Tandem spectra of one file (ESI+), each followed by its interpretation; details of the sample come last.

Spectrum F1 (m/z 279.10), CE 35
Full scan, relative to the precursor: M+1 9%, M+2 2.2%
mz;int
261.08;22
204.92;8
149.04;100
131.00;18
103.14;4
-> Best ion formula, uncertain: C13H15N2O5+. This spectrum alone may not be enough to confirm it. It comes off at 9.9 min.

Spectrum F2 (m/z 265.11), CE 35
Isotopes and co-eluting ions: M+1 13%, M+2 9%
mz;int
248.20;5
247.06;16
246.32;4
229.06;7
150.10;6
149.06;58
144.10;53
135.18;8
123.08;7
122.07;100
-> Best ion formula, uncertain: C12H17N4OS+. This spectrum alone may not be enough to confirm it. It comes off at 9.9 min.

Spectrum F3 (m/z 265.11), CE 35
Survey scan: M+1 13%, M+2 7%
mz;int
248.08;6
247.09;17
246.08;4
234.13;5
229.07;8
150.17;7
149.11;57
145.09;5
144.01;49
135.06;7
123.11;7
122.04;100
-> Best ion formula, uncertain: C12H17N4OS+. This spectrum alone may not be enough to confirm it. It comes off at 9.9 min.

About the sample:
Listed for the study as a whole: Physcomitrium patens, blank sample
Instrument: LTQ-Orbitrap XL (Thermo Fisher Scientific)
This injection: tissue: gametophore; treatment: 15N treatment; strain: Gransden; organism: Physcomitrium patens
Data set: Physcomitrella patens metabolite analysis using stable isotopes
Repository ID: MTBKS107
